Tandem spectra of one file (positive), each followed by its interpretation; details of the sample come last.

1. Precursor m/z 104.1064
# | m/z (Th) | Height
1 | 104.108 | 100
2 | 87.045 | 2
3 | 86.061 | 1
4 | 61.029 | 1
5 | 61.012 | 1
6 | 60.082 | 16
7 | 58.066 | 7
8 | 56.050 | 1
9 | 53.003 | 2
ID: Tentative composition C5H14NO+. The call may need more than this one scan. Eluted at 90 s. CE 35.

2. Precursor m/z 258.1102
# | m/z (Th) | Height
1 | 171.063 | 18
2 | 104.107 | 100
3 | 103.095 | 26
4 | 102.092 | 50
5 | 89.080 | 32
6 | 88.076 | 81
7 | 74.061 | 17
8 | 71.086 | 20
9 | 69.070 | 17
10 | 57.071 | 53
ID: Small ions: 104.107 C5H14NO+, 102.092 C5H12NO+, 88.076 C4H10NO+, 71.086 C5H11+, 69.070 C5H9+. Often a marker: 104.107 (choline); isomers are possible. Eluted at 95 s. CE 35.

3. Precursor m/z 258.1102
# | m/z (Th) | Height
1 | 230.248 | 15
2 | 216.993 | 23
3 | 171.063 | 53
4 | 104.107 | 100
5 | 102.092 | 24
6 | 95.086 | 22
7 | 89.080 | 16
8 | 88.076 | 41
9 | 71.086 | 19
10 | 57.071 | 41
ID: Small ions: 104.107 C5H14NO+, 102.092 C5H12NO+, 95.086 C7H11+, 88.076 C4H10NO+. Often a marker: 104.107 (choline); isomers are possible. Eluted at 102 s. CE 35.

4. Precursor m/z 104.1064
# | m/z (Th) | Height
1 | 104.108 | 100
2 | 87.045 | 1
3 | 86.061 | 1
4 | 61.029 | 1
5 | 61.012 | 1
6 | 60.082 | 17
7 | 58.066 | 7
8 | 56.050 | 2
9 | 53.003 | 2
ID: Tentative composition C5H14NO+. The call may need more than this one scan. Eluted at 104 s. CE 35.

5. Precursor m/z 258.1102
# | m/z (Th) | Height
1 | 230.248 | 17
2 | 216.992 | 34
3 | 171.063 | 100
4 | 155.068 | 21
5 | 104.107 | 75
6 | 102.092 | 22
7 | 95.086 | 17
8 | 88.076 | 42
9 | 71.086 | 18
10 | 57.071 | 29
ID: Tentative composition C8H21NO6P+. The call may need more than this one scan. Eluted at 109 s. CE 35.

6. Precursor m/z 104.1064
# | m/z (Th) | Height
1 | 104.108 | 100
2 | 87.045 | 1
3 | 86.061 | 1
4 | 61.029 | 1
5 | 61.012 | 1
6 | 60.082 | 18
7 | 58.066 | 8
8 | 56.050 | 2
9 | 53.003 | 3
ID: Tentative composition C5H14NO+. The call may need more than this one scan. Eluted at 111 s. CE 35.

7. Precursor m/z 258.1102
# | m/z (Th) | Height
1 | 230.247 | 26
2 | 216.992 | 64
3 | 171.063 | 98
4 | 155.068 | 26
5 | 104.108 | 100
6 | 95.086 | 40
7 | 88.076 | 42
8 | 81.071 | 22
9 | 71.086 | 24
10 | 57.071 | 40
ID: Tentative composition C8H21NO6P+. The call may need more than this one scan. Eluted at 116 s. CE 35.
Annotated peaks: 104.108 C5H14NO+; 95.086 C7H11+; 88.076 C4H10NO+; 81.071 C6H9+; 71.086 C5H11+

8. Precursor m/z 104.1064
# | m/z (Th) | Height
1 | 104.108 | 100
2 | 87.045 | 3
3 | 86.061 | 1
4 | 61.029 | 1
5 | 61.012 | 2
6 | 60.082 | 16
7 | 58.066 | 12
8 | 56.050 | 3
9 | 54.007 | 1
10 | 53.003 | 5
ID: Tentative composition C5H14NO+. The call may need more than this one scan. Eluted at 118 s. CE 35.

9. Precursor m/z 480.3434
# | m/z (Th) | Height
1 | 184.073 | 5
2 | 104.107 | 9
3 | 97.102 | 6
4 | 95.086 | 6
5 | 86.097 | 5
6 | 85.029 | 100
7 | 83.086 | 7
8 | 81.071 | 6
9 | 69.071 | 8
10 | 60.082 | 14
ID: Small ions: 104.107 C5H14NO+, 97.102 C7H13+, 95.086 C7H11+. The spectrum may be mixed. Eluted at 120 s. CE 35.

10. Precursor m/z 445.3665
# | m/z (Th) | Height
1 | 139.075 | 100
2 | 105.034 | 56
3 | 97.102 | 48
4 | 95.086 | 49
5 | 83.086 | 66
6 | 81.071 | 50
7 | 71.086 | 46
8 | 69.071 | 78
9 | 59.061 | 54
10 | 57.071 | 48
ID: The ion is C29H49O3+. This scan alone may not settle the call. Eluted at 350 s. CE 35.
Annotated peaks: 139.075 C8H11O2+; 105.034 C7H5O+; 97.102 C7H13+; 95.086 C7H11+; 83.086 C6H11+; 81.071 C6H9+; 71.086 C5H11+; 69.071 C5H9+
Ranked candidates for C29H48O3 [M+H]+: CC(=CC(=O)c1c(C)c(O)c(C)c(C)c1O)CCCC(C)CCCC(C)CCCC(C)C (0.05); CC(=CCC1=C(C)C(=O)C2(C)OC2(C)C1=O)CCCC(C)CCCC(C)CCCC(C)C (0.03); Cc1c(C)c2c(c(C=O)c1O)CCC(C)(CCCC(C)CCCC(C)CCCC(C)C)O2 (0.03); none of these (0.89)

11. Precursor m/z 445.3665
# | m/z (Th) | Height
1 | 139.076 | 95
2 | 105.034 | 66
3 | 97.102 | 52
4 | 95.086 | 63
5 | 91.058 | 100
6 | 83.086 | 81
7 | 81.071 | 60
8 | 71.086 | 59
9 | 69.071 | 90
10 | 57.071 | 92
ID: The ion is C29H49O3+. This scan alone may not settle the call. Eluted at 361 s. CE 35.
Annotated peaks: 139.076 C8H11O2+; 105.034 C7H5O+; 97.102 C7H13+; 95.086 C7H11+; 83.086 C6H11+; 81.071 C6H9+; 71.086 C5H11+; 69.071 C5H9+
Ranked candidates for C29H48O3 [M+H]+: CC(=CC(=O)c1c(C)c(O)c(C)c(C)c1O)CCCC(C)CCCC(C)CCCC(C)C (0.05); CC(=CCC1=C(C)C(=O)C2(C)OC2(C)C1=O)CCCC(C)CCCC(C)CCCC(C)C (0.03); Cc1c(C)c2c(c(C=O)c1O)CCC(C)(CCCC(C)CCCC(C)CCCC(C)C)O2 (0.03); none of these (0.89)

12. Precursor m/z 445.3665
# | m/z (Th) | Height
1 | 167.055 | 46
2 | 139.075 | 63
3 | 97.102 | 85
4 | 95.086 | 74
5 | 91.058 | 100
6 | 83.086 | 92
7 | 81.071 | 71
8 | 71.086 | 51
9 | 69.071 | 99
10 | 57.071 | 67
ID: The ion is C29H49O3+. This scan alone may not settle the call. Eluted at 366 s. CE 35.
Annotated peaks: 139.075 C8H11O2+; 97.102 C7H13+; 95.086 C7H11+; 83.086 C6H11+; 81.071 C6H9+; 71.086 C5H11+; 69.071 C5H9+; 57.071 C4H9+
Ranked candidates for C29H48O3 [M+H]+: CC(=CC(=O)c1c(C)c(O)c(C)c(C)c1O)CCCC(C)CCCC(C)CCCC(C)C (0.05); CC(=CCC1=C(C)C(=O)C2(C)OC2(C)C1=O)CCCC(C)CCCC(C)CCCC(C)C (0.03); Cc1c(C)c2c(c(C=O)c1O)CCC(C)(CCCC(C)CCCC(C)CCCC(C)C)O2 (0.03); none of these (0.89)

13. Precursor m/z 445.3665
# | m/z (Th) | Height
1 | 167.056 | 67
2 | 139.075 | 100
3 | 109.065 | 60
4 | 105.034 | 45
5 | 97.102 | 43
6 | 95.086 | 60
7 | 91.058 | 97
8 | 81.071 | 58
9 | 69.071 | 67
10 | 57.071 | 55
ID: Small ions: 109.065 C7H9O+. Eluted at 372 s. CE 35.

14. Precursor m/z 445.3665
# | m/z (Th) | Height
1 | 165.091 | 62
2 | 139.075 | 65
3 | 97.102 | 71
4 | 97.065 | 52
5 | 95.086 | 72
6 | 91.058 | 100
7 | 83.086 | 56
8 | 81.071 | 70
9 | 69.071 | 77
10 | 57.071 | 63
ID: Tentative composition C29H49O3+. The call may need more than this one scan. Eluted at 383 s. CE 35.
Annotated peaks: 165.091 C10H13O2+; 139.075 C8H11O2+; 97.102 C7H13+; 97.065 C6H9O+; 95.086 C7H11+; 83.086 C6H11+; 81.071 C6H9+; 69.071 C5H9+; 57.071 C4H9+
Ranked candidates: CC(C)(O)C1CCC(C2CCC3(C)C2C(O)CC2C4(C)CCC(O)C(C)(C)C4CCC23C)O1 as [M+H-H2O]+ (0.09); Messagenin, CC(=O)C1CCC2(CO)CCC3(C)C(CCC4C5(C)CCC(O)C(C)(C)C5CCC43C)C12 as [M+H]+ (0.03); none of these (0.88)

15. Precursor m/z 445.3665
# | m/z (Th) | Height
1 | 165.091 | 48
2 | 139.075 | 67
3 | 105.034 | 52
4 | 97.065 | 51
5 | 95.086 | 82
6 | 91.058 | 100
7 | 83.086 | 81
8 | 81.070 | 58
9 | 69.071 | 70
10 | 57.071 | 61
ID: Small ions: 165.091 C10H13O2+, 97.065 C6H9O+, 95.086 C7H11+, 83.086 C6H11+, 81.070 C6H9+. Eluted at 394 s. CE 35.

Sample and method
Organism: Homo sapiens
Mass spectrometer: Thermo LTQ XL
Sample metadata: clinical group: squamous cell carcinoma; material: lung tissue; chromatography: Reversed phase; ACQUITY UPLC BEH C18 (50 x 2.1mm,1.7um); tissue type: squtumor
Project: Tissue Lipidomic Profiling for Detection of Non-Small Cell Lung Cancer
